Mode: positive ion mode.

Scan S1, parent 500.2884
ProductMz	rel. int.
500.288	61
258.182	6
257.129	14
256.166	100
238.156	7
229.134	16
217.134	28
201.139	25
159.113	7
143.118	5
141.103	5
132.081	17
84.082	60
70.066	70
Best ion formula, uncertain: C26H38N5O5+. (p = 0.63). RT 339 s.
Peak assignments: 70.066 C4H8N+ | 84.082 C5H10N+ | 132.081 C9H10N+ | 141.103 C7H13N2O+ | 143.118 C7H15N2O+ | 159.113 C7H15N2O2+ | 201.139 C13H17N2+ | 217.134 C13H17N2O+ | 229.134 C14H17N2O+ | 238.156 C12H20N3O2+ | 256.166 C12H22N3O3+ | 257.129 C15H17N2O2+ | 258.182 C12H24N3O3+ | 500.288 C26H38N5O5+ precursor

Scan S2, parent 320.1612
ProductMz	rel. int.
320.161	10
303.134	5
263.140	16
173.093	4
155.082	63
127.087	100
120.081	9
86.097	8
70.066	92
Tentatively Gly-Phe-Pro, NCC(=O)NC(Cc1ccccc1)C(=O)N1CCCC1C(=O)O or a related isomer (C16H21N3O4, [M+H]+). (p = 0.52). RT 337 s.
Peak assignments: 70.066 C4H8N+ | 86.097 C5H12N+ | 120.081 C8H10N+ | 127.087 C6H11N2O+ | 155.082 C7H11N2O2+ | 173.093 C7H13N2O3+ | 263.140 C14H19N2O3+ loss of C2H3NO | 303.134 C16H19N2O4+ loss of NH3 | 320.161 C16H22N3O4+ precursor
Possible structures for C16H21N3O4 [M+H]+ (probability): Gly-Phe-Pro, NCC(=O)NC(Cc1ccccc1)C(=O)N1CCCC1C(=O)O 0.34 | Gly-Pro-Phe, NCC(=O)N1CCCC1C(=O)NC(Cc1ccccc1)C(=O)O 0.15 | not listed 0.51

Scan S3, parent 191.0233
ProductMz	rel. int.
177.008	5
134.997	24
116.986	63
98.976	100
Reads as calcium adduct ion (CaC5H11O5+). (p = 0.88). RT 338 s.

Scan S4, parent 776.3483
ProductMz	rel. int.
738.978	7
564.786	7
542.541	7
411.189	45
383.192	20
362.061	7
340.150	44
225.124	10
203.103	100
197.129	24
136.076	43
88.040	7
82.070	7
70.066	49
Ion C35H50N7O13+, likely [M+H]+ of C35H49N7O13; structure open. (p = 0.90). RT 335 s.
Peak assignments: 70.066 C4H8N+ | 88.040 C3H6NO2+ | 136.076 C8H10NO+ | 197.129 C10H17N2O2+ | 203.103 C8H15N2O4+ | 225.124 C11H17N2O3+ | 340.150 C13H20N6O5+• | 383.192 C16H31O10+ | 411.189 C18H27N4O7+
Possible structures for C35H49N7O13 [M+H]+ (probability): CC(C)CC(NC(=O)C1CCC(=O)N1)C(=O)NC(CC(=O)O)C(=O)NC(C)C(=O)NC(Cc1ccc(O)cc1)C(=O)N1CCCC1C(=O)NC(CO)C(=O)O (in silico) 0.13 | CCC(C)C(NC(=O)C1CCC(=O)N1)C(=O)NC(CC(=O)O)C(=O)NC(C)C(=O)NC(Cc1ccc(O)cc1)C(=O)N1CCCC1C(=O)NC(CO)C(=O)O (in silico) 0.05 | not listed 0.82

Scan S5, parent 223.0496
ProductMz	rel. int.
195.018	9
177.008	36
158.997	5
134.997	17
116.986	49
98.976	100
Reads as calcium adduct ion (CaC6H15O6+). (p = 0.97). RT 335 s.

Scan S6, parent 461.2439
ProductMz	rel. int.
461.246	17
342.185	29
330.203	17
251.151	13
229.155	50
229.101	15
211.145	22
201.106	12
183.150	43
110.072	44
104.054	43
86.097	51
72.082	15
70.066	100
Best ion formula, uncertain: C20H37N4O6S+. The call may need more than this one scan. (p = 0.58). RT 331 s.
Peak assignments: 70.066 C4H8N+ | 72.082 C4H10N+ | 86.097 C5H12N+ | 104.054 C4H10NS+ | 110.072 C5H8N3+ | 183.150 C10H19N2O+ | 201.106 C9H17N2OS+ | 211.145 C11H19N2O2+ | 229.155 C11H21N2O3+ | 251.151 C12H19N4O2+ | 330.203 C15H28N3O5+ | 342.185 C16H28N3O3S+ | 461.246 C20H37N4O6S+ precursor

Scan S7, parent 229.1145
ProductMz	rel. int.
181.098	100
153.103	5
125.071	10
No formula scored well. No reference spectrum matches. RT 335 s.

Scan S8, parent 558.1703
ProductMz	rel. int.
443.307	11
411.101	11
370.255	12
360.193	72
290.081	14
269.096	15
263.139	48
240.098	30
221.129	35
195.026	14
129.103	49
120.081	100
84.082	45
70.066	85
Best ion formula, uncertain: C22H32N5O8S2+. (p = 0.73). RT 336 s.
Peak assignments: 70.066 C4H8N+ | 84.082 C5H10N+ | 120.081 C8H10N+ | 129.103 C6H13N2O+ | 221.129 C12H17N2O2+ | 240.098 C10H14N3O4+ | 263.139 C14H19N2O3+

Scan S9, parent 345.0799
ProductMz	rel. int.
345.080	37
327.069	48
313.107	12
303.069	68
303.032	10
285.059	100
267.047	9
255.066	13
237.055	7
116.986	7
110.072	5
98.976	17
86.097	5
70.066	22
Losses from the precursor: H2O to 327.069, C2H2O to 303.069, C2H4O2 to 285.059. No formula scored well. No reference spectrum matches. RT 333 s.

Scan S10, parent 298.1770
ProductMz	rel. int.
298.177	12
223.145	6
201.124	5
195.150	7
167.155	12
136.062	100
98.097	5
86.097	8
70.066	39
Best ion formula, uncertain: C14H24N3O4+. A better scan would help confirm this. RT 333 s.

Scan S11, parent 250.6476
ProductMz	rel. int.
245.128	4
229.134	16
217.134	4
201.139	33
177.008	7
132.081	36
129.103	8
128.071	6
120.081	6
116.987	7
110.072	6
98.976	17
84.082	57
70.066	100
No formula scored well. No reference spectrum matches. RT 331 s.

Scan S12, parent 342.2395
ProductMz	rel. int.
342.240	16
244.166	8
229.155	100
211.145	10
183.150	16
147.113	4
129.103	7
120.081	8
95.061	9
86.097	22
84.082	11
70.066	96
Ion C17H32N3O4+, likely [M+H]+ of C17H31N3O4; structure open. Class: Carboxylic acids and derivatives. (p = 0.96). RT 336 s.
Peak assignments: 70.066 C4H8N+ | 84.082 C5H10N+ | 86.097 C5H12N+ | 95.061 C5H7N2+ | 120.081 C8H10N+ | 129.103 C6H13N2O+ | 147.113 C6H15N2O2+ | 183.150 C10H19N2O+ | 211.145 C11H19N2O2+ | 229.155 C11H21N2O3+ | 244.166 C11H22N3O3+ loss of C6H10O | 342.240 C17H32N3O4+ precursor
Possible structures for C17H31N3O4 [M+H]+ (probability): diprotin A, CCC(C)C(N)C(=O)N1CCCC1C(=O)NC(C(=O)O)C(C)CC 0.13 | Ile-Leu-Pro, CCC(C)C(N)C(=O)NC(CC(C)C)C(=O)N1CCCC1C(=O)O 0.05 | Ile-Ile-Pro, CCC(C)C(N)C(=O)NC(C(=O)N1CCCC1C(=O)O)C(C)CC 0.04 | not listed 0.78

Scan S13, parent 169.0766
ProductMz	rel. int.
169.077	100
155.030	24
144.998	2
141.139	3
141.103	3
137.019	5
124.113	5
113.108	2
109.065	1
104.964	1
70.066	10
Best ion formula, uncertain: C11H9N2+. The call may need more than this one scan. RT 333 s.

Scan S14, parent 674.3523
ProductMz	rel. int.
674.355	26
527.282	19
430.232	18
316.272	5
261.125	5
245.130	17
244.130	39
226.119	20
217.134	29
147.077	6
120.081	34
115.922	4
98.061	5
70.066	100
Tentatively CC(C)C(NC(=O)C(CO)NC(=O)C(CCC(N)=O)NC(=O)C1CCCN1C(=O)C1CCCN1C(=O)C(N)Cc1ccccc1)C(=O)O or a related isomer (C32H47N7O9, [M+H]+). Class: Polypeptides. (p = 0.52). RT 329 s.
Peak assignments: 70.066 C4H8N+ | 98.061 C5H8NO+ | 120.081 C8H10N+ | 147.077 C5H11N2O3+ | 217.134 C13H17N2O+ | 226.119 C10H16N3O3+ | 244.130 C10H18N3O4+ | 245.130 C14H17N2O2+ | 261.125 C14H17N2O3+ | 316.272 C15H34N5O2+ | 430.232 C18H32N5O7+ | 674.355 C32H48N7O9+ precursor
Possible structures for C32H47N7O9 [M+H]+ (probability): CC(C)C(NC(=O)C(CO)NC(=O)C(CCC(N)=O)NC(=O)C1CCCN1C(=O)C1CCCN1C(=O)C(N)Cc1ccccc1)C(=O)O 0.19 | CC(N)C(=O)NC(C(=O)N1CCCC1C(=O)NC(Cc1ccc(O)cc1)C(=O)N1CCCC1C(=O)NC(CCC(N)=O)C(=O)O)C(C)C 0.05 | CC(C)C(NC(=O)C1CCCN1C(=O)C(N)Cc1ccccc1)C(=O)NC(CO)C(=O)N1CCCC1C(=O)NC(CCC(N)=O)C(=O)O (in silico) 0.04 | not listed 0.72

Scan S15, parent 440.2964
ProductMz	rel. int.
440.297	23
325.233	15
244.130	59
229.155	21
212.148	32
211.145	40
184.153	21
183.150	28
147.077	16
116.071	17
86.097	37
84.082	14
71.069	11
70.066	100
Ion C22H39N4O5+, likely [M+H]+ of C22H38N4O5; structure open. What was isolated is the M+1 isotope of that ion. (p = 0.92). RT 330 s.

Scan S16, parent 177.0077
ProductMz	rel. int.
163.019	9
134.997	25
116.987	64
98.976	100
Reads as calcium adduct ion (CaC4H9O5+). (p = 0.91). RT 330 s.

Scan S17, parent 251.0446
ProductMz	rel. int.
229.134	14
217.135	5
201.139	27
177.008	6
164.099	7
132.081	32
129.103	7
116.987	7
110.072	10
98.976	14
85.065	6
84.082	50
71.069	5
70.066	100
Small ions: 110.072 C5H8N3+, 85.065 C5H9O+, 84.082 C5H10N+. Commonly read as 84.082 (lysine or pipecolate immonium), though other structures fit. No formula scored well. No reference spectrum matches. RT 334 s.

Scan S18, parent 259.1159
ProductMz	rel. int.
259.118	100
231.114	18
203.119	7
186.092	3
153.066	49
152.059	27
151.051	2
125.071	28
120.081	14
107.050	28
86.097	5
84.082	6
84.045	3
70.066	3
Small ions: 153.066 C7H9N2O2+, 125.071 C6H9N2O+, 120.081 C8H10N+, 107.050 C7H7O+, 86.097 C5H12N+, 84.082 C5H10N+. Commonly read as 120.081 (phenylalanine immonium), though other structures fit. Formula candidates: C8H15N6O4+ (71% of fragment height). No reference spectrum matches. RT 338 s.

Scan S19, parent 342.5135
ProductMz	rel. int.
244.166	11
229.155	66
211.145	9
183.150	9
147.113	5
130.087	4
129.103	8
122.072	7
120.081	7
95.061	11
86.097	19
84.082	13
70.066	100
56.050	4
Small ions: 129.103 C6H13N2O+, 122.072 C6H8N3+, 120.081 C8H10N+, 95.061 C5H7N2+, 86.097 C5H12N+, 84.082 C5H10N+. Commonly read as 86.097 (leucine or isoleucine immonium), though other structures fit. No formula scored well. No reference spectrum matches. RT 336 s.

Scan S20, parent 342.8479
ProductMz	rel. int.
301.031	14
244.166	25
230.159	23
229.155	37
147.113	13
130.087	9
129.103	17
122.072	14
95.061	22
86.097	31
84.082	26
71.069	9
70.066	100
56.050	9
Small ions: 130.087 C6H12NO2+, 129.103 C6H13N2O+, 122.072 C6H8N3+, 95.061 C5H7N2+, 86.097 C5H12N+, 84.082 C5H10N+. Commonly read as 86.097 (leucine or isoleucine immonium), 84.082 (lysine or pipecolate immonium), though other structures fit. No formula scored well. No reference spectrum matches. RT 337 s.

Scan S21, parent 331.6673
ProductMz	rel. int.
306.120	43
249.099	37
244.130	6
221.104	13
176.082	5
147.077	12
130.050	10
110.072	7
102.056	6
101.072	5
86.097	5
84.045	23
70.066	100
Small ions: 130.050 C5H8NO3+, 110.072 C5H8N3+, 102.056 C4H8NO2+, 86.097 C5H12N+, 84.045 C4H6NO+. Commonly read as 84.045 (glutamate or glutamine fragment), though other structures fit. No formula scored well. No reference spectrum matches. RT 331 s.

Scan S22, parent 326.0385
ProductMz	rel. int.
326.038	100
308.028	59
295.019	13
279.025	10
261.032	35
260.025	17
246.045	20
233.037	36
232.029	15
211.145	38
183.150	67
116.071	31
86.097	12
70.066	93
[M+H]+ of C11H11N5O3S2; best candidate, uncertain: Urothion, CSc1c(C(O)CO)sc2nc3nc(N)[nH]c(=O)c3nc12. (p = 0.61). RT 339 s.
Peak assignments: 70.066 C4H8N+ | 232.029 C9H6N5OS+ loss of C2H6O2S | 233.037 C9H7N5OS+• | 246.045 C10H8N5OS+ loss of CH4O2S | 260.025 C10H6N5O2S+ loss of CH6OS | 261.032 C10H7N5O2S+• | 279.025 C10H9N5OS2+• | 308.028 C11H10N5O2S2+ loss of H2O | 326.038 C11H12N5O3S2+ precursor
Possible structures for C11H11N5O3S2 [M+H]+ (probability): Urothion, CSc1c(C(O)CO)sc2nc3nc(N)[nH]c(=O)c3nc12 0.61 | not listed 0.39

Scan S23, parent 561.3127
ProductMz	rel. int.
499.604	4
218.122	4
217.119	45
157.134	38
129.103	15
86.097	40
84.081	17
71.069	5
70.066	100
Small ions: 157.134 C8H17N2O+, 129.103 C6H13N2O+, 86.097 C5H12N+, 84.081 C5H10N+. Commonly read as 86.097 (leucine or isoleucine immonium), 84.081 (lysine or pipecolate immonium), though other structures fit. No formula scored well. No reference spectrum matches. RT 337 s.

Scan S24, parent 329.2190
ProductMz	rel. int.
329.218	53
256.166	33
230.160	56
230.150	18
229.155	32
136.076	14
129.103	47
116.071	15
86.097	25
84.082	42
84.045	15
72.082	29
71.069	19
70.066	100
Ion C15H29N4O4+, likely [M+H]+ of C15H28N4O4; structure open. (p = 0.82). RT 331 s.
Peak assignments: 70.066 C4H8N+ | 72.082 C4H10N+ | 84.045 C4H6NO+ | 84.082 C5H10N+ | 86.097 C5H12N+ | 116.071 C5H10NO2+ | 129.103 C6H13N2O+ | 136.076 C8H10NO+ | 229.155 C11H21N2O3+ | 230.150 C10H20N3O3+ loss of C5H9NO | 256.166 C12H22N3O3+ loss of C3H7NO | 329.218 C15H29N4O4+ precursor

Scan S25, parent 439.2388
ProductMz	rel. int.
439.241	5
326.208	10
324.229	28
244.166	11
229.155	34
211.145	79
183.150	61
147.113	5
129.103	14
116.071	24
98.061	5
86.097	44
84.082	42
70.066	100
Small ions: 147.113 C6H15N2O2+, 129.103 C6H13N2O+, 116.071 C5H10NO2+, 98.061 C5H8NO+, 86.097 C5H12N+, 84.082 C5H10N+. Commonly read as 86.097 (leucine or isoleucine immonium), 84.082 (lysine or pipecolate immonium), though other structures fit. No formula scored well. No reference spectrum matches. RT 332 s.

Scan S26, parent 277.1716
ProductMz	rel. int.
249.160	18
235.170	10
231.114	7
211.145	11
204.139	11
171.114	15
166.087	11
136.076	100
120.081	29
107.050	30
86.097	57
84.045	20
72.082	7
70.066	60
Small ions: 171.114 C8H15N2O2+, 120.081 C8H10N+, 86.097 C5H12N+, 84.045 C4H6NO+. Commonly read as 120.081 (phenylalanine immonium), 86.097 (leucine or isoleucine immonium), 84.045 (glutamate or glutamine fragment), though other structures fit. No formula scored well. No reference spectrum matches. RT 338 s.

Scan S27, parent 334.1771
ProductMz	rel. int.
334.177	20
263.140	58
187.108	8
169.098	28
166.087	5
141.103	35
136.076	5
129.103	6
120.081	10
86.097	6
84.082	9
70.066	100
[M+H]+ of C17H23N3O4; probably Ala-Pro-Phe, CC(N)C(=O)N1CCCC1C(=O)NC(Cc1ccccc1)C(=O)O or a near isomer. Class: Polypeptides. (p = 0.73). RT 337 s.
Peak assignments: 70.066 C4H8N+ | 84.082 C5H10N+ | 86.097 C5H12N+ | 120.081 C8H10N+ | 129.103 C6H13N2O+ | 136.076 C8H10NO+ | 141.103 C7H13N2O+ | 166.087 C9H12NO2+ | 169.098 C8H13N2O2+ | 187.108 C8H15N2O3+ | 263.140 C14H19N2O3+ loss of C3H5NO | 334.177 C17H24N3O4+ precursor
Possible structures for C17H23N3O4 [M+H]+ (probability): Ala-Pro-Phe, CC(N)C(=O)N1CCCC1C(=O)NC(Cc1ccccc1)C(=O)O 0.73 | not listed 0.27

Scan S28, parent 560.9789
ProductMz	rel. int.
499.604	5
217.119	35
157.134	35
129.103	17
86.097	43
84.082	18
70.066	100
Small ions: 157.134 C8H17N2O+, 129.103 C6H13N2O+, 86.097 C5H12N+, 84.082 C5H10N+. Commonly read as 86.097 (leucine or isoleucine immonium), 84.082 (lysine or pipecolate immonium), though other structures fit. No formula scored well. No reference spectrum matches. RT 331 s.

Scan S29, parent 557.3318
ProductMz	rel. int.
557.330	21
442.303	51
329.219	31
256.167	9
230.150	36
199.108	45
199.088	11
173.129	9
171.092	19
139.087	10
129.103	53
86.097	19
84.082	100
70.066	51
Best ion formula, uncertain: C25H45N6O8+. A better scan would help confirm this. (p = 0.74). RT 338 s.
Peak assignments: 70.066 C4H8N+ | 84.082 C5H10N+ | 86.097 C5H12N+ | 129.103 C6H13N2O+ | 139.087 C7H11N2O+ | 171.092 C11H11N2+ | 173.129 C8H17N2O2+ | 199.088 C12H11N2O+ | 199.108 C9H15N2O3+ | 230.150 C10H20N3O3+ | 256.167 C12H22N3O3+ | 329.219 C15H29N4O4+ | 442.303 C21H40N5O5+ | 557.330 C25H45N6O8+ precursor

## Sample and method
Sample origin: Pseudomonas putida
Acquired on: Q Exactive
Preparation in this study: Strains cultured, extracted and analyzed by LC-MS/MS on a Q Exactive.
Study design: Soil bacterial isolates from a citizen-science antibiotic discovery project were grown and extracted for LC-MS/MS. The dataset was used to mine non-ribosomal peptides by matching spectra to genomes. Runs are one per strain plus blanks or controls, with no treatment groups.
Strain: PC2
Dataset: Tiny Earth JGI strains Batch 1
Keywords: Tiny Earth, JGI, Antibiotic Discovery
MassIVE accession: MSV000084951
